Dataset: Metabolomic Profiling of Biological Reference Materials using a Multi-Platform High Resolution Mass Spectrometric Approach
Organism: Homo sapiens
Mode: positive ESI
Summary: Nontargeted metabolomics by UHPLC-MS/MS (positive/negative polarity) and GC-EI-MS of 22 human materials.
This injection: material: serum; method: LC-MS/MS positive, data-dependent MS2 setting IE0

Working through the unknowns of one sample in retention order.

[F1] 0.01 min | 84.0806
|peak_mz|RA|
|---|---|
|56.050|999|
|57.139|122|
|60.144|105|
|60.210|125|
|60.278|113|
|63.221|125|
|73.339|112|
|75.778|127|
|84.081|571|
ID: Composition C5H10N+; not identified further. A better scan would help confirm this.
Ranked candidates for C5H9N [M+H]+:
Pentanenitrile, CCCCC#N, p=0.11
2-Methylbutyronitrile, CCC(C)C#N, p=0.05
not listed, p=0.84
Peak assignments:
56.050: C3H6N+ (loss of C2H4)
84.081: C5H10N+ (precursor)

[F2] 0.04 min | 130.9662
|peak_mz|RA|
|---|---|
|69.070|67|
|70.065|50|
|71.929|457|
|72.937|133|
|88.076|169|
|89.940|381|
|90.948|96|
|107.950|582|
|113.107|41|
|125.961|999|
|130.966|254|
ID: Likely inorganic or metal-containing ion.

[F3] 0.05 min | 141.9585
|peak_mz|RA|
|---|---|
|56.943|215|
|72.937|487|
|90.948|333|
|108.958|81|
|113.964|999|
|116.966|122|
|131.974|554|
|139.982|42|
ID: Likely inorganic or metal-containing ion.

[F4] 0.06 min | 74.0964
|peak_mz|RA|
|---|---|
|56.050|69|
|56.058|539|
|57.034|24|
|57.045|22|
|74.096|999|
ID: Composition C4H12N+; not identified further.

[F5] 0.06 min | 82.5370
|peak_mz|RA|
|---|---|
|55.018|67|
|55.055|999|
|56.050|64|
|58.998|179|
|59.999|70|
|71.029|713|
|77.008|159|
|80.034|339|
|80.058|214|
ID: Unknown.

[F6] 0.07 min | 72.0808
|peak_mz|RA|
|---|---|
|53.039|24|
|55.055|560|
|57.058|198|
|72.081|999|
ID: Ion C4H10N+, likely [M+H]+ of C4H9N; structure open.
Ranked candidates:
Pyrrolidine, C1CCNC1 as [M+H]+, p=0.25
1-amino-2-methylpropan-2-ol, CC(C)(O)CN as [M+H-H2O]+, p=0.05
not listed, p=0.70
Peak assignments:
55.055: C4H7+ (loss of NH3)
72.081: C4H10N+ (precursor)

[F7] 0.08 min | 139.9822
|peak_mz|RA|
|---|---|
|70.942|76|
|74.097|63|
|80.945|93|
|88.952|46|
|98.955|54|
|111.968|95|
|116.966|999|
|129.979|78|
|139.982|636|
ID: Likely inorganic or metal-containing ion.

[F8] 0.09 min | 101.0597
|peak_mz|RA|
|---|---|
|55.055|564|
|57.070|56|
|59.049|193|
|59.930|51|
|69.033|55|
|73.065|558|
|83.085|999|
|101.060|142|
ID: Ion C5H9O2+, likely [M+H]+ of C5H8O2; structure open.
Ranked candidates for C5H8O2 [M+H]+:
Methyl methacrylate, C=C(C)C(=O)OC, p=0.20
Tiglic acid, CC=C(C)C(=O)O, p=0.05
not listed, p=0.75
Peak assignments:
55.055: C4H7+ (loss of CH2O2)
57.070: C4H9+ (loss of CO2)
59.049: C3H7O+ (loss of C2H2O)
69.033: C4H5O+ (loss of CH4O)
73.065: C4H9O+ (loss of CO)
101.060: C5H9O2+ (precursor)

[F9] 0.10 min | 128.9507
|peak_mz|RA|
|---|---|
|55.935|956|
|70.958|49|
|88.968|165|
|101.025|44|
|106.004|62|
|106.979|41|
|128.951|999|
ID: Likely inorganic or metal-containing ion.

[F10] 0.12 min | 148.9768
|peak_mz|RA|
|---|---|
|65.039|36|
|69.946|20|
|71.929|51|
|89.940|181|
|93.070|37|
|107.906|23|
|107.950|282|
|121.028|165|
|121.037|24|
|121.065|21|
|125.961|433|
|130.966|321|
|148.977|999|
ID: Likely inorganic or metal-containing ion.

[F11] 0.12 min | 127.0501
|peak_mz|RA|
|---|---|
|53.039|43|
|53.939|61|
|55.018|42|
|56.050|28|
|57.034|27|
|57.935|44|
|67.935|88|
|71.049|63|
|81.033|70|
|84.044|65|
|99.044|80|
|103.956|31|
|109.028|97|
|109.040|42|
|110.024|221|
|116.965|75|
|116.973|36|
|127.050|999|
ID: [M+H]+ of C5H6N2O2, probably Thymine, Cc1cnc(O)nc1O.

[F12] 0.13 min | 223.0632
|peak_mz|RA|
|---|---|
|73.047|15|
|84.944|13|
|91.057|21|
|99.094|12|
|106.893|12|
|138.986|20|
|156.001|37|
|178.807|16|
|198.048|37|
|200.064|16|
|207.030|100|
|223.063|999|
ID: Likely siloxane background ion.

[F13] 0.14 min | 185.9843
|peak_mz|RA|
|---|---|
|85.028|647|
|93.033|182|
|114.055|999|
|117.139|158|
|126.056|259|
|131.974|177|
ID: Likely iron adduct ion: FeC5H8NO3+. A better scan would help confirm this.

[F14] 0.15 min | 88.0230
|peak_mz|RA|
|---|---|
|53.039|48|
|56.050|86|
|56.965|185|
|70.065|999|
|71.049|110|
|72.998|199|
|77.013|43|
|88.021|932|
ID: Fragments with one fitting formula: 56.050 C3H6N+.

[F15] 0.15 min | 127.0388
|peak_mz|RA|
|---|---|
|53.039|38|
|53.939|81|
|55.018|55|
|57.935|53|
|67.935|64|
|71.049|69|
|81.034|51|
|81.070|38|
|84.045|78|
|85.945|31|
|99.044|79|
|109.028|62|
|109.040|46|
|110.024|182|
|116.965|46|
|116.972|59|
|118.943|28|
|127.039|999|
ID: Composition C6H7O3+; not identified further.

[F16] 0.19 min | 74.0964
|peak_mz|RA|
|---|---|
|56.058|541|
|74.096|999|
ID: Composition C4H12N+; not identified further.

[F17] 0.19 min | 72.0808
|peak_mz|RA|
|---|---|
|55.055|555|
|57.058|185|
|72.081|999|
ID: Ion C4H10N+, likely [M+H]+ of C4H9N; structure open.
Ranked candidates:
Pyrrolidine, C1CCNC1 as [M+H]+, p=0.25
1-amino-2-methylpropan-2-ol, CC(C)(O)CN as [M+H-H2O]+, p=0.05
not listed, p=0.70
Peak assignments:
55.055: C4H7+ (loss of NH3)
72.081: C4H10N+ (precursor)

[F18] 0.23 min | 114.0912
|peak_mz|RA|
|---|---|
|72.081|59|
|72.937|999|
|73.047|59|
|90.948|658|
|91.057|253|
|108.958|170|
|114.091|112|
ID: Composition C6H12NO+; not identified further. Another ion of the same compound would help confirm this. Much of the strong signal is not assigned to this ion.

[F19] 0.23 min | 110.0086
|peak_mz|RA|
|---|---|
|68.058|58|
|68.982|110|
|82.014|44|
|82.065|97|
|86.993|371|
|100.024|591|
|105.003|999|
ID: Likely magnesium adduct ion: MgC3H4NO2+.

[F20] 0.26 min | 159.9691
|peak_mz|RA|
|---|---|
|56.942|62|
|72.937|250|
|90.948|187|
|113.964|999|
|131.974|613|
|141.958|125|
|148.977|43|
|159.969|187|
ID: Likely inorganic or metal-containing ion.

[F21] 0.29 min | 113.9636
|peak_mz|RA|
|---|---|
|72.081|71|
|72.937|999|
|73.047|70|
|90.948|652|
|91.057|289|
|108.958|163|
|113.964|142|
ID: Likely iron adduct ion: FeC2H4NO+.

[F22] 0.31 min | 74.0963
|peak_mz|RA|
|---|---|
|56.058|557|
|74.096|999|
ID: Composition C4H12N+; not identified further.

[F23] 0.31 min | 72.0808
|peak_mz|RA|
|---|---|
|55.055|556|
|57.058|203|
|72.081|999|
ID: Ion C4H10N+, likely [M+H]+ of C4H9N; structure open.
Ranked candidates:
Pyrrolidine, C1CCNC1 as [M+H]+, p=0.25
1-amino-2-methylpropan-2-ol, CC(C)(O)CN as [M+H-H2O]+, p=0.05
not listed, p=0.70
Peak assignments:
55.055: C4H7+ (loss of NH3)
72.081: C4H10N+ (precursor)

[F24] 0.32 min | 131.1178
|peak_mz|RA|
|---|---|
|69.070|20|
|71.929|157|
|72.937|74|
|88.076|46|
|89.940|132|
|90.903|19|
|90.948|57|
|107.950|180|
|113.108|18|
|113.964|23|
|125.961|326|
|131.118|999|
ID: Composition C6H15N2O+; not identified further.

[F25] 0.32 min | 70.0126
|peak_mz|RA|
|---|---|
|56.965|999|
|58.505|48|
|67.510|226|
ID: Likely inorganic or metal-containing ion. A better scan would help confirm this.
